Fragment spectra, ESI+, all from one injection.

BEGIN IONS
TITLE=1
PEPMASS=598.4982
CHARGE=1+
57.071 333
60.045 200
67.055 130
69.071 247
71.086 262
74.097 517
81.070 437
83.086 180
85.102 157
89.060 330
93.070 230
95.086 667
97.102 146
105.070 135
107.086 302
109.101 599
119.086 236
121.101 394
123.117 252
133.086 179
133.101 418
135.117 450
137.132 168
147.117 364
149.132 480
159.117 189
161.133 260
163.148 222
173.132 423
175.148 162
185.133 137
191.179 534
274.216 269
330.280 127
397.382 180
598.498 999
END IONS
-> By mass alone: 163.148 C12H19+, 137.132 C10H17+, 119.086 C9H11+, 109.101 C8H13+, 107.086 C8H11+, 105.070 C8H9+, 97.102 C7H13+, 95.086 C7H11+, 93.070 C7H9+, 89.060 C4H9O2+, 85.102 C6H13+, 83.086 C6H11+, 81.070 C6H9+. Commonly read as 89.060 (polyethylene glycol unit), though other structures fit. Formula: undetermined. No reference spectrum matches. Elutes at 13.3 min.

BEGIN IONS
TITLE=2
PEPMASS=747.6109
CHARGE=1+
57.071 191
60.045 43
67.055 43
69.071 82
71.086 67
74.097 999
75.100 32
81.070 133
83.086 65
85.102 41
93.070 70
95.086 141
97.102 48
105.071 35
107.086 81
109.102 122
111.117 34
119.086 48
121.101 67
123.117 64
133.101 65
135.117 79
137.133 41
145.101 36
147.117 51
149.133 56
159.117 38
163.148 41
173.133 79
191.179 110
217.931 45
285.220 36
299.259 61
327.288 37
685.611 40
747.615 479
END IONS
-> By mass alone: 109.102 C8H13+, 107.086 C8H11+, 95.086 C7H11+, 93.070 C7H9+, 83.086 C6H11+. Formula: undetermined. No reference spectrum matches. Elutes at 13.3 min.

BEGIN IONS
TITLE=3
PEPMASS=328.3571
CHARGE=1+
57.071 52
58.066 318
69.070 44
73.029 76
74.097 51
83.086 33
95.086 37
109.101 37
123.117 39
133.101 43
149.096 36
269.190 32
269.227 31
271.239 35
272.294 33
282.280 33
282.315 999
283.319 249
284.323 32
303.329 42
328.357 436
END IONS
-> Tentative composition C21H46NO+. (p = 0.79). Elutes at 13.3 min.
Fragment ions: 328.357 = C21H46NO+ precursor; 282.315 = C19H40N+ (loss of C2H6O); 74.097 = C4H12N+; 69.070 = C5H9+; 58.066 = C3H8N+; 57.071 = C4H9+

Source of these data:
Source given for the study: environmental samples
Mass spectrometer: Q Exactive HF
Preparation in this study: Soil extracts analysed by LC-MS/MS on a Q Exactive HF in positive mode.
Setting: forest
Material: forest soil
Method: positive mode LC-MS/MS, Q Exactive HF
Study: Tuebingen Forest Soil Meta-Metabolome
Keywords: Soil, Meta-Metabolome
Accession: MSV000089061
